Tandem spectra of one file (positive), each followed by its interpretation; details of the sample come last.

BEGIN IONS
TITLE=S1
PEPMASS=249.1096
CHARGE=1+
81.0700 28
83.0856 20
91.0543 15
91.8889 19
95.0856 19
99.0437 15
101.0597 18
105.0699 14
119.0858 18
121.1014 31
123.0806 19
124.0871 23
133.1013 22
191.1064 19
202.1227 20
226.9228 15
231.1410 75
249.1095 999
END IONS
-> Fragments with one fitting formula: 133.1013 C10H13+, 124.0871 C6H10N3+, 123.0806 C8H11O+, 121.1014 C9H13+, 119.0858 C9H11+, 105.0699 C8H9+, 101.0597 C5H9O2+, 99.0437 C5H7O2+, 95.0856 C7H11+, 91.0543 C7H7+, 83.0856 C6H11+, 81.0700 C6H9+. Possible markers: 91.0543 (benzyl or tropylium). It comes off at 3.5 min.

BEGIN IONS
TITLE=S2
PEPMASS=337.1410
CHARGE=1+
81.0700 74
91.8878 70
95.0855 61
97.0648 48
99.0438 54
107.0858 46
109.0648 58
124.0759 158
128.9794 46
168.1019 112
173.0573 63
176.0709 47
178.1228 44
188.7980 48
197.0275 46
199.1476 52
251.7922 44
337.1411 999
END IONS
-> Ion formula probably C19H22NaO4+. A better scan would help confirm this. It comes off at 3.5 min.

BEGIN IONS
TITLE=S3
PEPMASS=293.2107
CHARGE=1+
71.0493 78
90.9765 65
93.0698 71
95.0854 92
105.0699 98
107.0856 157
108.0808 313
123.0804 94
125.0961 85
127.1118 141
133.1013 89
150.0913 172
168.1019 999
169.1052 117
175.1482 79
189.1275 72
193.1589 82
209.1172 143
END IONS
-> Likely formula C18H28O3 ([M+H]+, ion C18H29O3+). Much of the strong signal is not assigned to this ion. It comes off at 3.6 min.

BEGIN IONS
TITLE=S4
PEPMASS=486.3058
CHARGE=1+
108.0808 151
150.0913 141 C9H12NO+
153.0546 310 C8H9O3+
168.1018 999 C9H14NO2+
169.1006 224 C13H13+
171.1166 184 C13H15+
180.1018 155 C10H14NO2+
187.1120 227 C13H15O+
195.0653 383 C10H11O4+
195.1171 272 C15H15+
221.1322 238 C17H17+
229.1586 131 C16H21O+
239.1427 228 C17H19O+
263.1427 188 C19H19O+
281.1530 266
293.1856 552
299.1639 319
317.1743 237
END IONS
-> The ion is C25H44NO8+. A better scan would help confirm this. It comes off at 3.6 min.

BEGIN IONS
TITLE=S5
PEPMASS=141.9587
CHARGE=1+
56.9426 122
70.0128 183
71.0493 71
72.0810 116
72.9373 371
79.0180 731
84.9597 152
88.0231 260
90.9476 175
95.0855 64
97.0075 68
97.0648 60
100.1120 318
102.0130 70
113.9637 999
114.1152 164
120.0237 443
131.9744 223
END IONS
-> Probably not a sample metabolite as such: iron adduct ion, FeC3H4NO2+. It comes off at 3.6 min.

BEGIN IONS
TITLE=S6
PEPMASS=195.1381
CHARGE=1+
81.0699 268 C6H9+
85.0648 341 C5H9O+
89.0597 686
93.0698 273 C7H9+
101.0598 232 C5H9O2+ (C7H10 lost)
107.0853 302 C8H11+ (C4H8O2 lost)
113.9637 369
119.0856 213 C9H11+ (C3H8O2 lost)
121.1013 799 C9H13+ (C3H6O2 lost)
125.9642 215
126.9723 260
131.9511 277
135.1169 253 C10H15+ (C2H4O2 lost)
137.0963 999 C9H13O+ (C3H6O lost)
149.1325 275 C11H17+ (CH2O2 lost)
149.9615 346
177.1276 291 C12H17O+ (H2O lost)
195.1381 448 C12H19O2+ precursor
END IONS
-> Likely formula C12H18O2 ([M+H]+, ion C12H19O2+). It comes off at 3.6 min.

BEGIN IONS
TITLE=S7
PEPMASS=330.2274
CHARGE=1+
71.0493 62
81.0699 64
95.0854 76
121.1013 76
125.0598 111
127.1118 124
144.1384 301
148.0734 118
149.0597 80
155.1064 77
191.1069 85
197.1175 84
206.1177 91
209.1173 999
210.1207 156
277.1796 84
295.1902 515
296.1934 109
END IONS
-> The ion is C17H32NO5+. It comes off at 3.6 min.

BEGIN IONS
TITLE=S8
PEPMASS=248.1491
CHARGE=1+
55.0546 104 C4H7+
57.0339 145 C3H5O+
59.0496 310 C3H7O+
71.0493 256 C4H7O+
83.0855 113 C6H11+
85.0648 70 C5H9O+
91.8877 96
95.0853 97 C7H11+
97.0648 118 C6H9O+
99.0439 82 C5H7O2+
101.0598 278 C5H9O2+
121.1013 187 C9H13+
122.0965 864
123.0804 238 C8H11O+
123.0997 101
124.0871 999
125.0903 136
126.0915 149
END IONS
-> The ion is C11H22NO5+. A better scan would help confirm this. It comes off at 3.6 min.

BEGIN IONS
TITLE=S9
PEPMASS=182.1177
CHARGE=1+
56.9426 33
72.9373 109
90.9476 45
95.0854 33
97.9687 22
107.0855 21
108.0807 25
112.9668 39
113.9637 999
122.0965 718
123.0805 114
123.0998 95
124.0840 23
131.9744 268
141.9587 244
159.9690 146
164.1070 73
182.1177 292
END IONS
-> Likely formula C10H15NO2 ([M+H]+, ion C10H16NO2+). Much of the strong signal is not assigned to this ion. It comes off at 3.6 min.

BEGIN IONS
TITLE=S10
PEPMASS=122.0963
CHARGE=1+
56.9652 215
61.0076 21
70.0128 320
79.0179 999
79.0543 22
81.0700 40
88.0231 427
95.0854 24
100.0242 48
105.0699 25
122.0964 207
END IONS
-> The ion is C8H12N+. Possibly formed in the source. Much of the strong signal is not assigned to this ion. It comes off at 3.6 min.

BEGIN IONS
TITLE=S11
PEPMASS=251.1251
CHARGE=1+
59.0495 62 C3H7O+
81.0700 50 C6H9+
93.0698 58 C7H9+
95.0854 54 C7H11+
107.0855 75 C8H11+
119.0855 46 C9H11+
121.1011 51 C9H13+
125.0962 61 C8H13O+
133.1010 68 C10H13+
137.0603 113 C8H9O2+
145.1012 43 C11H13+
173.1324 49
175.1118 58 C12H15O+ (H5NaO3 lost)
189.1275 50
229.0747 104
233.1517 69
247.0850 92
251.1251 999 C12H20NaO4+ precursor
END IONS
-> Ion formula probably C12H20NaO4+. It comes off at 3.6 min.

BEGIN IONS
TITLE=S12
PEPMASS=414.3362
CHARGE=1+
95.0490 49 C6H7O+
95.0854 70 C7H11+
108.0806 94 C7H10N+
112.0756 77 C6H10NO+
123.0441 106 C7H7O2+
123.0805 58 C8H11O+
125.0962 45 C8H13O+
126.0915 54 C7H12NO+
133.1013 52 C10H13+
137.0963 50 C9H13O+
150.0911 110 C9H12NO+
168.1019 664 C9H14NO2+
180.1016 55 C10H14NO2+
275.1754 110
290.1022 102
290.1374 117
293.1857 280
414.3362 999 C27H44NO2+ precursor
END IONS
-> Ion formula probably C27H44NO2+. A better scan would help confirm this. It comes off at 3.7 min.
Structure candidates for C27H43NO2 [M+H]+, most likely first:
  CC(C)CCCC(C)C1CCC2C3CC(=O)C4=CC(=NO)CCC4(C)C3CCC12C: 0.13
  CC(C)CCCC(C)C1CCC2C3CC(=O)C4=CNC(=O)CCC4(C)C3CCC12C: 0.10
  CC(C)CCC1OC2CC3C4CCC5=CC(=O)C(N)CC5(C)C4CCC3(C)C2C1C: 0.06
  CC(CN1CCCC(=O)C1)C1CCC2C3CC=C4CC(O)CCC4(C)C3CCC12C: 0.05
  CC(CN1CCC(=O)CC1)C1CCC2C3CC=C4CC(O)CCC4(C)C3CCC12C: 0.04
  other: 0.62

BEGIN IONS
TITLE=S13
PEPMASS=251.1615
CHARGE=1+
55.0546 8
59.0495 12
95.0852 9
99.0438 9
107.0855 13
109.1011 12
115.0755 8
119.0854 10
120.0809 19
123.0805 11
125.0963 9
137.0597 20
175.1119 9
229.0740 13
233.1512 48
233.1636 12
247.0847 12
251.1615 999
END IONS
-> Precursor loses H2O to 233.1512. Fragments with one fitting formula: 125.0963 C8H13O+, 115.0755 C6H11O2+, 109.1011 C8H13+, 99.0438 C5H7O2+, 95.0852 C7H11+, 59.0495 C3H7O+, 55.0546 C4H7+. It comes off at 3.7 min.

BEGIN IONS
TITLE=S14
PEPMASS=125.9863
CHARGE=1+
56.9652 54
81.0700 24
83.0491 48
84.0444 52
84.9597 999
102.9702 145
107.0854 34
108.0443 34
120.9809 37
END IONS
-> Probably not a sample metabolite as such: calcium adduct ion, CaC3H4NO2+. It comes off at 3.7 min.

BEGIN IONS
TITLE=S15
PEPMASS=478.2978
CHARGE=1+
104.1068 29
380.3307 999 C27H42N+ (H2O4S lost)
381.3341 304
382.3471 70 C27H44N+ (O4S lost)
398.3412 325 C27H44NO+ (SO3 lost)
399.3443 105
400.3561 30
478.2979 417 C27H44NO4S+ precursor
END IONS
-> Ion formula probably C27H44NO4S+. It comes off at 3.7 min.

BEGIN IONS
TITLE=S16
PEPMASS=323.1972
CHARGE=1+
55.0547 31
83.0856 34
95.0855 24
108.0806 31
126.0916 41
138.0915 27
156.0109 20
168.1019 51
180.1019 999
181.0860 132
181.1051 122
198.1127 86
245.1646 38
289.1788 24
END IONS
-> Formula candidates: C17H27N2O4+ 0.61. The first would be C17H26N2O4 as [M+H]+. Under C17H27N2O4+: fragments: 198.1127 C10H16NO3+, 181.0860 C10H13O3+, 180.1019 C10H14NO2+, 168.1019 C9H14NO2+, 126.0916 C7H12NO+. It comes off at 3.7 min.

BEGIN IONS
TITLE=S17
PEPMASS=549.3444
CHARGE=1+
227.1541 29
299.1751 385 C18H23N2O2+
300.1827 999 C18H24N2O2+•
301.1865 194
424.2589 49 C25H34N3O3+
425.2661 75
426.2727 30
549.3441 102 C32H45N4O4+ precursor
END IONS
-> Likely formula C32H44N4O4 ([M+H]+, ion C32H45N4O4+). Likely class: Tetrapyrroles and derivatives. A better scan would help confirm this. It comes off at 3.7 min.

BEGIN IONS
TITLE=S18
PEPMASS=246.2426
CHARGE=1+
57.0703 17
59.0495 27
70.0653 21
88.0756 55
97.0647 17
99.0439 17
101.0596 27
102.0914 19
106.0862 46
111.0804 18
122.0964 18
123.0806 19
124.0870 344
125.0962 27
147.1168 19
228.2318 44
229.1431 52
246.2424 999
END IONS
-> The ion is C14H32NO2+. It comes off at 3.7 min.

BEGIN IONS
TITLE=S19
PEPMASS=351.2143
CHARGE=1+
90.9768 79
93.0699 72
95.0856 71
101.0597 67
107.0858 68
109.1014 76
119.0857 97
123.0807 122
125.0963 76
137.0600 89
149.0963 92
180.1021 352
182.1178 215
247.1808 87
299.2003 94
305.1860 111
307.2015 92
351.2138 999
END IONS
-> Ion formula probably C18H32NaO5+. This ion alone may not settle the call. It comes off at 3.7 min.

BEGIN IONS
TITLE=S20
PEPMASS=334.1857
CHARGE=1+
69.0701 238 C5H9+
81.0700 273 C6H9+
93.0699 189 C7H9+
95.0855 339 C7H11+
97.0648 999 C6H9O+
101.0597 550 C5H9O2+
109.0648 298 C7H9O+
111.0805 187 C7H11O+
113.0597 627 C6H9O2+
115.0753 249 C6H11O2+
123.0805 249 C8H11O+
131.0705 197 C6H11O3+
145.1012 207 C11H13+
149.0598 237 C9H9O2+
263.1640 366
281.1745 233
299.1852 179
317.2091 258
END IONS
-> Likely formula C15H24O7 ([M+NH4]+, ion C15H28NO7+). A better scan would help confirm this. It comes off at 3.7 min.

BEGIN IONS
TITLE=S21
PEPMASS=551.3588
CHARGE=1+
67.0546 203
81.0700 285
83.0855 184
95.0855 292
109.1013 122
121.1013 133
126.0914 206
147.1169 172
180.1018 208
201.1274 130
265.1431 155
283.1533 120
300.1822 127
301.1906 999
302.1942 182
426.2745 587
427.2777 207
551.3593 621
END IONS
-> Ion formula probably C31H51O8+. This ion alone may not settle the call. Much of the strong signal is not assigned to this ion. It comes off at 3.8 min.

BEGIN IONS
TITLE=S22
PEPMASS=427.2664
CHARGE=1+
55.0546 29 C4H7+
59.0495 120 C3H7O+
81.0699 54 C6H9+
83.0492 33 C5H7O+
83.0855 38 C6H11+
91.8885 60
93.0698 38 C7H9+
95.0855 44 C7H11+
99.0439 46 C5H7O2+
107.0855 62 C8H11+
109.0648 37 C7H9O+
123.0805 30 C8H11O+
125.0960 37 C8H13O+
143.0857 37 C11H11+
180.1019 68
197.1325 28 C15H17+
304.1172 30
427.2661 999 C21H40NaO7+ precursor
END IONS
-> Probably MG 18:1;O3, C21H40O7, as [M+Na]+. This ion alone may not settle the call. It comes off at 3.8 min.

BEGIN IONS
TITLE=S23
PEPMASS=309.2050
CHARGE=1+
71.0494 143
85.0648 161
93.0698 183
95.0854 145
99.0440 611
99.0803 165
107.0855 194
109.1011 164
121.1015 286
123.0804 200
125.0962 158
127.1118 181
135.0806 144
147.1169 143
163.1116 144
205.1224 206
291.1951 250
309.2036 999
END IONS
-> Precursor loses H2O to 291.1951. Formula candidates: C18H29O4+ 0.90. Under C18H29O4+: fragment formulas: 291.1951 C18H27O3+, 205.1224 C13H17O2+, 163.1116 C11H15O+, 147.1169 C11H15+, 135.0806 C9H11O+, 127.1118 C8H15O+, 125.0962 C8H13O+, 123.0804 C8H11O+, 121.1015 C9H13+, 109.1011 C8H13+, 107.0855 C8H11+, 99.0803 C6H11O+, 99.0440 C5H7O2+, 95.0854 C7H11+, 93.0698 C7H9+, 85.0648 C5H9O+, 71.0494 C4H7O+. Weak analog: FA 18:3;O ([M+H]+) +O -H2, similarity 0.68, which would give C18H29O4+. It comes off at 3.8 min.

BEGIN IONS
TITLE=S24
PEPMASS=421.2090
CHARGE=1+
67.0545 226 C5H7+
71.0857 179 C5H11+
81.0699 273 C6H9+
83.0855 141 C6H11+
93.0699 129 C7H9+
95.0855 150 C7H11+
97.1011 156 C7H13+
99.0804 138 C6H11O+
123.1168 249 C9H15+
125.0961 173 C8H13O+
135.1171 117 C10H15+
148.0730 108 C7H11NNaO+
173.1172 150 C9H17O3+
179.1430 138 C12H19O+
189.1123 138 C9H17O4+
195.1383 173 C12H19O2+
277.2158 430
421.2093 999 C23H30N2NaO4+ precursor
END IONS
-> Likely formula C23H30N2O4 ([M+Na]+, ion C23H30N2NaO4+). This ion alone may not settle the call. It comes off at 3.8 min.

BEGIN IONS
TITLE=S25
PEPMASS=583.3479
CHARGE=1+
67.0544 178 C5H7+
81.0699 339 C6H9+
83.0855 101 C6H11+
95.0854 479 C7H11+
107.0855 96 C8H11+
109.1011 470 C8H13+
121.1011 136 C9H13+
123.1168 161 C9H15+
133.1013 115 C10H13+
135.1170 119 C10H15+
151.1118 87 C10H15O+
180.1015 113
215.1792 214 C16H23+
233.1896 222 C16H25O+
237.1846 96 C15H25O2+
251.2002 999 C16H27O2+
252.2033 121
269.2107 566 C16H29O3+
END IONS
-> Ion formula probably C31H51O10+. It comes off at 3.8 min.

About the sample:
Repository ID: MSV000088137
